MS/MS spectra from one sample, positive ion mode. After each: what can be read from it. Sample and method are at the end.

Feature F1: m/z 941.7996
184.0724 174 (C5H15NO4P+), 659.5140 17 (C36H72N2O6P+), 685.5647 27 (C39H78N2O5P+), 685.5844 7, 747.5845 11, 747.6367 7 (C42H88N2O6P+ (loss of C13H22O)), 783.5561 11, 821.4681 11, 881.5287 15, 881.5745 35, 881.7151 12, 923.7279 20, 923.7742 35 (C55H106NO7P+•), 938.8029 16, 941.8029 999 (C55H110N2O7P+ (precursor))
[M+H]+ of C55H109N2O7P; a weak lead is CCCCCCCCCCCCC=CC(OC(=O)CCCCCCCCCCCCCCC)C(COP(=O)([O-])OCC[N+](C)(C)C)NC(=O)CCCCCCCCCCCCCCCC or something close to it. This scan alone may not settle the call. It comes off at 9.0 min.

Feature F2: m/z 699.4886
105.0031 11, 291.1160 36, 329.1694 10, 347.1747 38, 367.1490 10, 385.2229 16, 429.2993 44 (C20H46O7P+), 441.2946 60, 443.1067 8, 447.2547 23, 579.5290 183, 591.4080 32, 601.5210 222 (C37H70NaO4+ (loss of H3PO4)), 647.4582 330, 647.5048 20 (C36H72O7P+ (loss of CHNaO)), 697.2890 28, 699.4930 999 (C37H73NaO8P+ (precursor))
Tentative composition C37H73NaO8P+. This scan alone may not settle the call. It comes off at 9.0 min.

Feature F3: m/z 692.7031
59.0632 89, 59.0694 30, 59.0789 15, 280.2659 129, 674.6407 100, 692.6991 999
Likely inorganic or metal-containing ion. This scan alone may not settle the call. It comes off at 8.9 min.

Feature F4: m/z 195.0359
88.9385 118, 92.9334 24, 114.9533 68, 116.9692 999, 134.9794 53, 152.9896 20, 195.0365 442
Likely inorganic or metal-containing ion. It comes off at 8.4 min.

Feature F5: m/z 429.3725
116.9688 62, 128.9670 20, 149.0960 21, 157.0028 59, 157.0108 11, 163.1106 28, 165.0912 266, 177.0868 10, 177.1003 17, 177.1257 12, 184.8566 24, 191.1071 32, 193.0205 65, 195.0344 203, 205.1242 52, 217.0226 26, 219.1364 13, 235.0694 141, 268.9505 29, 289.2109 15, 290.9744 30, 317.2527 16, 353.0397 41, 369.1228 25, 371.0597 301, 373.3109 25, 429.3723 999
Composition C29H49O2+; not identified further. This scan alone may not settle the call. It comes off at 8.8 min.

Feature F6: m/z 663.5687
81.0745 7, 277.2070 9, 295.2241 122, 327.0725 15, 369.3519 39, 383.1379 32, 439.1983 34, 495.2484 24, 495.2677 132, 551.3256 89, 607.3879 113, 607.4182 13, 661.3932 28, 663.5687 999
Tentative composition C45H75O3+. This spectrum alone may not be enough to confirm it. It comes off at 9.3 min.

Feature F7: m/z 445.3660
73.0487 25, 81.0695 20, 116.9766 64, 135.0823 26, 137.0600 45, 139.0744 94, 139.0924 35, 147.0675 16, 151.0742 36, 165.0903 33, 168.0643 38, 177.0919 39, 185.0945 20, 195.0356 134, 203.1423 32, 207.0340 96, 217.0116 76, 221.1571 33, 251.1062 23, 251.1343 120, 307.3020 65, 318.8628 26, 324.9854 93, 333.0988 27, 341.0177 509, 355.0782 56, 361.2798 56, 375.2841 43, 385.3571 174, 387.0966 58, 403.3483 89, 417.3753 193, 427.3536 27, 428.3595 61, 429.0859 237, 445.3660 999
Tentative composition C29H49O3+. This scan alone may not settle the call. It comes off at 9.1 min.

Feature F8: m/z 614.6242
264.2694 999 (C18H34N+), 266.9968 53, 281.0147 160, 309.0451 46, 341.3123 48, 563.3303 115, 579.3778 47, 597.4009 63, 614.6197 698 (C42H80NO+ (precursor))
Tentative composition C42H80NO+. This scan alone may not settle the call. It comes off at 8.9 min.

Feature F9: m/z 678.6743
252.2767 67, 264.2679 612 (C18H34N+), 282.2896 61, 292.2995 21, 369.3521 23, 580.5289 59, 630.6511 61, 642.6594 177 (C44H84NO+ (loss of 2 H2O)), 660.6689 999 (C44H86NO2+ (loss of H2O)), 678.6725 394 (C44H88NO3+ (precursor))
A weak lead: Cer 44:1;O2, C44H87NO3, [M+H]+. It comes off at 9.3 min.

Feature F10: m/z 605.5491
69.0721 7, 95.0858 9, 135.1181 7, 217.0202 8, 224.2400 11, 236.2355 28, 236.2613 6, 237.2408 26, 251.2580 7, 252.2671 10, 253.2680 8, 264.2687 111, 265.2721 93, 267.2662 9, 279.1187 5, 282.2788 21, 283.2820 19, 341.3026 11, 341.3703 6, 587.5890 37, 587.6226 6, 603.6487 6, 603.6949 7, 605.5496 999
Low-mass fragments fit 135.1181 C10H15+, 95.0858 C7H11+. It comes off at 8.5 min.

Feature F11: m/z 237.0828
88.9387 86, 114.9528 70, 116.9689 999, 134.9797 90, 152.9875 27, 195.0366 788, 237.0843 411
Reads as calcium adduct ion (CaC8H21O3S+). It comes off at 8.5 min.

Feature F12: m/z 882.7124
195.0338 163, 261.2203 71 (C18H29O+), 311.2527 66, 337.2739 204 (C21H37O3+), 547.4678 117, 561.3452 182, 561.4520 251 (C35H61O5+), 563.4586 49, 569.4422 60 (C33H61O7+), 571.4737 999 (C37H63O4+), 571.5099 60 (C38H67O3+), 573.4930 993 (C40H63NO+•), 575.5051 157 (C37H67O4+), 585.4385 91, 595.4690 147 (C39H63O4+), 597.4868 409 (C39H65O4+), 599.4899 178 (C35H67O7+), 599.5083 191 (C39H67O4+), 600.5068 138, 602.5400 128 (C35H72NO6+), 613.4860 62 (C39H65O5+), 623.5029 976 (C41H67O4+), 625.5163 827 (C41H69O4+), 687.5986 245, 688.5703 281, 762.5090 86, 792.5448 70, 792.5646 53, 797.5126 53, 822.4891 89, 823.6425 72 (C52H87O7+ (loss of C3H9N)), 847.6751 115, 864.7579 214, 865.6949 691 (C55H93O7+ (loss of NH3)), 865.7497 55, 879.8855 55
Tentative composition C55H96NO7+. This scan alone may not settle the call. It comes off at 9.3 min.

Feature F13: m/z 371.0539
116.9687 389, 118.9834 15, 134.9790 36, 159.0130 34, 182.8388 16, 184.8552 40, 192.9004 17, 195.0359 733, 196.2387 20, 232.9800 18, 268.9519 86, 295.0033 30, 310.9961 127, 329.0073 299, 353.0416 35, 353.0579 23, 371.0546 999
Likely metal adduct ion. It comes off at 8.6 min.

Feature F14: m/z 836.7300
184.0731 16, 279.2314 11, 491.4120 16, 515.4052 15, 517.4254 42, 521.4594 28 (C33H61O4+), 523.4734 144 (C33H63O4+), 537.4513 232 (C33H61O5+), 541.4293 16, 549.4853 219 (C35H65O4+), 563.4664 524 (C35H63O5+), 565.4824 192 (C35H65O5+), 577.5225 50 (C37H69O4+), 591.4990 208 (C37H67O5+), 597.4877 13, 621.4866 17, 623.4960 16, 819.6525 21, 819.7082 87 (C51H95O7+ (loss of NH3)), 836.7319 999 (C51H98NO7+ (precursor))
Ion C51H98NO7+, likely [M+NH4]+ of C51H94O7; structure open. It comes off at 9.2 min.

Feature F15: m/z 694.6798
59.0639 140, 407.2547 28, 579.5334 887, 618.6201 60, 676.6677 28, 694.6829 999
Likely inorganic or metal-containing ion. It comes off at 8.7 min.

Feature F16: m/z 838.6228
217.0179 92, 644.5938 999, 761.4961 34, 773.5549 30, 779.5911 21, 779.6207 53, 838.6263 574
A weak lead: PC 38:1, C46H90NO8P, [M+Na]+. Another ion of the same compound would help confirm this. It comes off at 8.5 min.

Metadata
Species named by the depositors: Homo sapiens/Rattus norvegicus
This injection: method: QTOF positive mode
Title: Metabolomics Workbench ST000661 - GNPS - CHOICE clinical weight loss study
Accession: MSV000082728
